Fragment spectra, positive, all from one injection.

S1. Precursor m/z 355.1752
59.050	155	C3H7O+
71.049	239	C4H7O+
81.070	278	C6H9+
83.049	172	C5H7O+
91.054	161	C7H7+
93.070	218	C7H9+
95.049	419	C6H7O+
95.086	233	C7H11+
97.065	168	C6H9O+
99.044	999	C5H7O2+
105.070	164	C8H9+
107.086	247	C8H11+
109.065	222	C7H9O+
109.101	172	C8H13+
111.081	184	C7H11O+
117.070	293	C9H9+
119.086	162	C9H11+
121.101	160	C9H13+
123.080	274	C8H11O+
125.060	150	C7H9O2+
125.096	280	C8H13O+
131.086	231	C10H11+
133.101	336	C10H13+
135.080	190	C9H11O+
147.117	166	C11H15+
149.060	599	C9H9O2+
149.096	180	C10H13O+
151.112	164	C10H15O+
153.091	159	C9H13O2+
157.101	149	C12H13+
163.076	219	C10H11O2+
167.107	153	C10H15O2+
175.112	502	C12H15O+
235.133	514	C14H19O3+
293.175	382	C17H25O4+ (CH2O3 lost)
319.190	149
Annotation: Best ion formula, uncertain: C18H27O7+. Confidence 0.59. tR 182 s.

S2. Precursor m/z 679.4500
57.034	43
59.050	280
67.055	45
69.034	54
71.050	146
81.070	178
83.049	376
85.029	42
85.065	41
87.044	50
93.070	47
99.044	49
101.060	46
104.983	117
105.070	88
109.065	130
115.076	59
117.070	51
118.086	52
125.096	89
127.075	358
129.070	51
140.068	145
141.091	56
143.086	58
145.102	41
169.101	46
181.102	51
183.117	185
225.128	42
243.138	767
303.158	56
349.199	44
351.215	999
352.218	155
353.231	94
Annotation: Low-mass fragments fit 143.086 C11H11+, 141.091 C8H13O2+, 129.070 C10H9+, 118.086 C5H12NO2+, 117.070 C9H9+, 109.065 C7H9O+, 105.070 C8H9+, 87.044 C4H7O2+, 81.070 C6H9+, 71.050 C4H7O+, 69.034 C4H5O+, 59.050 C3H7O+. tR 188 s.

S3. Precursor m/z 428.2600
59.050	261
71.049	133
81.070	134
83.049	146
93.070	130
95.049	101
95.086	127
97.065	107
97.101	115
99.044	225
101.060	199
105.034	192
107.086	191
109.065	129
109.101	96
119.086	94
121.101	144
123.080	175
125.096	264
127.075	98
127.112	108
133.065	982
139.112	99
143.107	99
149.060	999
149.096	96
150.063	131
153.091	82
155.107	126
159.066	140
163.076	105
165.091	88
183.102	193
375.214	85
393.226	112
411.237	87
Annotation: Low-mass fragments fit 121.101 C9H13+, 119.086 C9H11+, 109.101 C8H13+, 107.086 C8H11+, 97.101 C7H13+, 95.086 C7H11+, 93.070 C7H9+, 81.070 C6H9+, 59.050 C3H7O+. tR 190 s.

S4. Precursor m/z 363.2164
55.055	328	C4H7+
57.034	254	C3H5O+
67.055	373	C5H7+
79.054	281	C6H7+
81.070	495	C6H9+
83.086	285	C6H11+
85.065	294	C5H9O+
93.070	563	C7H9+
95.086	629	C7H11+
97.101	324	C7H13+
99.044	500	C5H7O2+
107.086	586	C8H11+
109.065	294	C7H9O+
109.101	632	C8H13+
111.080	278	C7H11O+
119.086	353	C9H11+
121.101	431	C9H13+
123.080	260	C8H11O+
125.096	592	C8H13O+
133.101	343	C10H13+
135.081	261	C9H11O+
135.117	285	C10H15+
141.091	248	C8H13O2+
147.117	254	C11H15+
149.060	618	C9H9O2+
149.133	248	C11H17+
151.112	235	C10H15O+
153.091	405	C9H13O2+
163.076	241	C10H11O2+
179.070	408	C10H11O3+
189.112	248	C9H17O4+
193.122	387	C12H17O2+
263.201	735	C17H27O2+
289.179	315	C18H25O3+ (C3H6O2 lost)
291.195	392	C18H27O3+ (C3H4O2 lost)
363.215	999	C21H31O5+ (precursor)
Annotation: C21H31O5+; most likely C21H30O5 as [M+H]+. No structure assigned. Confidence 0.77. tR 191 s.

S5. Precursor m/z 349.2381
55.055	53	C4H7+
67.055	196	C5H7+
69.070	64	C5H9+
79.054	68	C6H7+
81.070	133	C6H9+
83.086	72	C6H11+
85.065	51	C5H9O+
91.054	47	C7H7+
93.070	117	C7H9+
95.086	107	C7H11+
97.101	70	C7H13+
99.044	56	C5H7O2+
105.070	52	C8H9+
107.049	70	C7H7O+
107.086	127	C8H11+
109.101	450	C8H13+
110.105	49
111.080	48	C7H11O+
119.086	102	C9H11+
121.029	69	C7H5O2+
121.101	57	C9H13+
125.096	93	C8H13O+
133.101	67	C10H13+
137.097	53	C9H13O+
145.101	47	C11H13+
147.117	61	C11H15+
149.060	225	C9H9O2+
149.096	68	C10H13O+
155.107	387	C9H15O2+
156.110	50
163.112	47	C11H15O+
165.055	274	C9H9O3+
173.118	999	C9H17O3+
174.121	122
275.201	80	C18H27O2+ (C3H6O2 lost)
349.238	85	C21H33O4+ (precursor)
Annotation: Composition C21H33O4+; not identified further. This scan alone may not settle the call. Confidence 0.98. tR 193 s.

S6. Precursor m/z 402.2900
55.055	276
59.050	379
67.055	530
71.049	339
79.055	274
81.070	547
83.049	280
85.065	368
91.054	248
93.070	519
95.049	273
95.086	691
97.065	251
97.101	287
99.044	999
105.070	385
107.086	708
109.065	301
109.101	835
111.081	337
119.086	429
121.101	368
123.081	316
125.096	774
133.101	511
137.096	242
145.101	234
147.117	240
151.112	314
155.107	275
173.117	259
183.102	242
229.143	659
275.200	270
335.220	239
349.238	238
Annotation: Low-mass fragments fit 147.117 C11H15+, 145.101 C11H13+, 133.101 C10H13+, 121.101 C9H13+, 119.086 C9H11+, 109.101 C8H13+, 107.086 C8H11+, 105.070 C8H9+, 97.101 C7H13+, 95.086 C7H11+, 93.070 C7H9+, 91.054 C7H7+, 81.070 C6H9+, 79.055 C6H7+, 71.049 C4H7O+, 67.055 C5H7+, 59.050 C3H7O+, 55.055 C4H7+. tR 197 s.

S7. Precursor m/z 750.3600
67.055	140	C5H7+
79.054	138	C6H7+
81.070	92	C6H9+
83.049	233	C5H7O+
91.054	245	C7H7+
93.070	154	C7H9+
95.049	999	C6H7O+
105.070	133	C8H9+
117.070	219	C9H9+
119.086	96	C9H11+
121.065	102	C8H9O+
129.070	222	C10H9+
131.086	196	C10H11+
133.101	96	C10H13+
141.070	145	C11H9+
143.086	157	C11H11+
145.101	106	C11H13+
155.086	170	C12H11+
157.102	93	C12H13+
167.086	234	C13H11+
169.101	219	C13H13+
173.096	105	C12H13O+
181.101	104	C14H13+
183.117	154	C14H15+
193.102	124	C15H13+
195.117	559	C15H15+
196.120	85
209.133	92	C16H17+
211.148	356	C16H19+
235.149	182	C18H19+
253.159	866	C18H21O+
254.162	147
271.169	115	C18H23O2+
313.180	573	C20H25O3+
314.183	120
373.201	122	C22H29O5+
Annotation: C34H56NO17+; most likely C34H52O17 as [M+NH4]+. No structure assigned. Confidence 0.75. tR 205 s.

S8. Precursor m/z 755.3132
67.055	268	C5H7+
79.054	333	C6H7+
81.070	281	C6H9+
83.049	350	C5H7O+
91.054	555	C7H7+
93.070	524	C7H9+
95.049	860	C6H7O+
105.070	336	C8H9+
107.085	185	C8H11+
117.070	400	C9H9+
119.086	271	C9H11+
129.070	409	C10H9+
131.086	450	C10H11+
135.080	171	C9H11O+
141.070	238	C11H9+
143.071	141	C7H11O3+
143.086	263	C11H11+
145.101	239	C11H13+
147.081	171	C10H11O+
155.086	270	C12H11+
157.101	223	C12H13+
167.086	499	C13H11+
169.102	432	C13H13+
171.116	150	C13H15+
193.101	156	C15H13+
195.117	999	C15H15+
196.121	159
253.159	851	C18H21O+
254.162	171
313.179	180
395.184	153
455.203	195	C24H32NaO7+
515.225	178	C26H36NaO9+
635.264	163	C30H44NaO13+
695.294	235	C34H47O15+ (H5NaO2 lost)
755.308	332	C34H52NaO17+ (precursor)
Annotation: Best ion formula, uncertain: C34H52NaO17+. Another ion of the same compound would help confirm this. Confidence 0.70. tR 205 s.

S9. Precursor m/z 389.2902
55.055	242	C4H7+
59.050	456	C3H7O+
67.055	690	C5H7+
69.070	362	C5H9+
71.086	206	C5H11+
79.055	253	C6H7+
81.070	975	C6H9+
83.086	292	C6H11+
85.065	211	C5H9O+
91.054	298	C7H7+
93.070	999	C7H9+
95.049	243	C6H7O+
95.086	961	C7H11+
97.101	276	C7H13+
99.081	299	C6H11O+
107.086	410	C8H11+
109.101	726	C8H13+
111.080	386	C7H11O+
119.086	231	C9H11+
121.101	499	C9H13+
123.117	290	C9H15+
125.096	421	C8H13O+
133.101	252	C10H13+
135.117	333	C10H15+
137.096	204	C9H13O+
139.112	230	C9H15O+
147.117	206	C11H15+
149.097	226	C10H13O+
151.112	376	C10H15O+
155.107	282	C9H15O2+
173.118	258	C9H17O3+
261.221	270	C18H29O+
279.232	485	C18H31O2+
293.211	466	C18H29O3+ (C3H12O3 lost)
353.269	353	C21H37O4+ (2 H2O lost)
355.212	271
Annotation: Tentatively the lipid MG 18:1;O2 (C21H40O6, [M+H]+). Confidence 0.50. tR 209 s.

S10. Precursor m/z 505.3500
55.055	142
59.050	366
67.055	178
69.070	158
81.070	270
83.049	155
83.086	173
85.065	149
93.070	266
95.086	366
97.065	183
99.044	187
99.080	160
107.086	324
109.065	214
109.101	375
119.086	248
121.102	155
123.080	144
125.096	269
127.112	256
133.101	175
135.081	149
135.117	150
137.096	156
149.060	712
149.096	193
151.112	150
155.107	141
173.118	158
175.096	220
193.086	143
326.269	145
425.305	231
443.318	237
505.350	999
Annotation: Ranked ion formulas (unconfirmed): C30H49O6+ (100% of fragment height). Low-mass fragments fit 135.117 C10H15+, 133.101 C10H13+, 121.102 C9H13+, 119.086 C9H11+, 109.101 C8H13+, 107.086 C8H11+, 95.086 C7H11+, 93.070 C7H9+, 83.086 C6H11+, 81.070 C6H9+, 69.070 C5H9+, 67.055 C5H7+, 59.050 C3H7O+, 55.055 C4H7+. tR 212 s.

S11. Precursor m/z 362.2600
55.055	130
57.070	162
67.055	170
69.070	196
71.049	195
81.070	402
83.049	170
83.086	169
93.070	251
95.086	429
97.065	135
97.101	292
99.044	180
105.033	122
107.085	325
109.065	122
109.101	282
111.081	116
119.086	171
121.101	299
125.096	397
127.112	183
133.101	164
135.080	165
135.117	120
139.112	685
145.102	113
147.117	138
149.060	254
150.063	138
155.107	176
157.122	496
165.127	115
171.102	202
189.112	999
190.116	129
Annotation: Low-mass fragments fit 147.117 C11H15+, 145.102 C11H13+, 135.117 C10H15+, 133.101 C10H13+, 121.101 C9H13+, 119.086 C9H11+, 109.101 C8H13+, 107.085 C8H11+, 97.101 C7H13+, 95.086 C7H11+, 93.070 C7H9+, 83.086 C6H11+, 81.070 C6H9+, 69.070 C5H9+, 67.055 C5H7+, 57.070 C4H9+, 55.055 C4H7+. tR 217 s.

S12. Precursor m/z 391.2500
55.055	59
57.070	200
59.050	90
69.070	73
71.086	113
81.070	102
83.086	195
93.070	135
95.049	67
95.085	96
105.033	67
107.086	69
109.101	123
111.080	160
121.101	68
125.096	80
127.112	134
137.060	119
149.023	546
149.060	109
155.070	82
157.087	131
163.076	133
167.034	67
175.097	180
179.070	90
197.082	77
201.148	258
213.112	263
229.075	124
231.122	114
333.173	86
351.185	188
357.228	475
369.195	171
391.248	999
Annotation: Low-mass fragments fit 157.087 C8H13O3+, 121.101 C9H13+, 109.101 C8H13+, 107.086 C8H11+, 95.085 C7H11+, 93.070 C7H9+, 83.086 C6H11+, 81.070 C6H9+, 71.086 C5H11+, 69.070 C5H9+, 59.050 C3H7O+, 57.070 C4H9+, 55.055 C4H7+. tR 220 s.

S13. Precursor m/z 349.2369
55.055	161	C4H7+
57.070	117	C4H9+
67.055	202	C5H7+
69.070	223	C5H9+
79.054	287	C6H7+
81.070	323	C6H9+
83.049	155	C5H7O+
83.086	160	C6H11+
89.060	289
93.070	241	C7H9+
95.049	134	C6H7O+
95.086	228	C7H11+
97.065	118	C6H9O+
97.101	187	C7H13+
105.034	999	C7H5O+
105.070	228	C8H9+
107.049	117	C7H7O+
107.086	311	C8H11+
109.065	103	C7H9O+
109.101	197	C8H13+
111.117	110	C8H15+
119.086	172	C9H11+
121.101	155	C9H13+
125.096	149	C8H13O+
133.086	108
133.101	189	C10H13+
145.102	103	C11H13+
147.117	134	C11H15+
149.060	481	C9H9O2+
149.096	236	C10H13O+
151.097	156	C6H15O4+
211.977	128
247.170	183	C16H23O2+
275.202	179	C18H27O2+ (C3H6O2 lost)
282.018	110
349.237	274	C21H33O4+ (precursor)
Annotation: Best ion formula, uncertain: C21H33O4+. Confidence 0.81. tR 226 s.

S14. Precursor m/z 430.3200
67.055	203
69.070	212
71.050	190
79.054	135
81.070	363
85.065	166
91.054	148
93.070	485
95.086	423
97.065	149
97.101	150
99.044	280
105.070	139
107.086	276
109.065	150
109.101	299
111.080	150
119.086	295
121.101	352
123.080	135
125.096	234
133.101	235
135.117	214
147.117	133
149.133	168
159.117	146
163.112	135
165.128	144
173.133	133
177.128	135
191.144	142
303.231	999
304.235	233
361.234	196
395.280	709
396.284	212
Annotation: Low-mass fragments fit 173.133 C13H17+, 163.112 C11H15O+, 159.117 C12H15+, 149.133 C11H17+, 147.117 C11H15+, 135.117 C10H15+, 133.101 C10H13+, 121.101 C9H13+, 119.086 C9H11+, 109.101 C8H13+, 107.086 C8H11+, 105.070 C8H9+, 97.101 C7H13+, 95.086 C7H11+, 93.070 C7H9+, 91.054 C7H7+, 81.070 C6H9+, 79.054 C6H7+, 71.050 C4H7O+, 69.070 C5H9+, 67.055 C5H7+. tR 234 s.

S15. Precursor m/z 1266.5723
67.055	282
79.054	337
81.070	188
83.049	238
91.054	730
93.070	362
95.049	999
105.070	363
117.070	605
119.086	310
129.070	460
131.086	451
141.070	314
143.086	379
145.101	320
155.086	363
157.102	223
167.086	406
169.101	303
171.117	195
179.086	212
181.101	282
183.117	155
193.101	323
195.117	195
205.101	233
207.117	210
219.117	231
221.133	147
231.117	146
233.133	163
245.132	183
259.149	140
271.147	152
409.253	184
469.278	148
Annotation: Low-mass fragments fit 171.117 C13H15+, 169.101 C13H13+, 157.102 C12H13+, 155.086 C12H11+, 145.101 C11H13+, 143.086 C11H11+, 141.070 C11H9+, 131.086 C10H11+, 129.070 C10H9+, 119.086 C9H11+, 117.070 C9H9+, 105.070 C8H9+, 93.070 C7H9+, 91.054 C7H7+, 81.070 C6H9+, 79.054 C6H7+, 67.055 C5H7+. tR 236 s.

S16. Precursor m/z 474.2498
57.034	63	C3H5O+
57.070	161	C4H9+
67.055	69	C5H7+
69.070	105	C5H9+
71.049	72	C4H7O+
81.070	98	C6H9+
89.060	102
91.054	99	C7H7+
93.070	106	C7H9+
95.086	121	C7H11+
97.065	75	C6H9O+
97.101	64	C7H13+
105.034	792	C7H5O+
107.086	111	C8H11+
109.101	76	C8H13+
111.081	63	C7H11O+
117.070	82	C9H9+
121.101	71	C9H13+
123.117	67	C9H15+
125.097	79	C8H13O+
129.070	166	C10H9+
131.086	107	C10H11+
133.086	62
133.101	72	C10H13+
135.044	60	C8H7O2+
141.070	86	C11H9+
145.065	92	C10H9O+
149.060	999	C9H9O2+
150.063	73
183.117	160	C14H15+
211.112	92	C15H15O+
247.133	481	C15H19O3+
265.143	527	C15H21O4+
266.147	92
291.159	742	C17H23O4+
292.162	142
Annotation: Best ion formula, uncertain: C26H36NO7+. Confidence 0.63. tR 247 s.

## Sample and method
Organism or sample type: Homo sapiens
Instrument: Q Exactive
Sample metadata: extract: ethanol-water (9:1); method: C18 reverse phase, positive ESI, Q Exactive; material: oral cavity swab; time: day 5
Tags: SEED, untargeted metabolomics, fecal
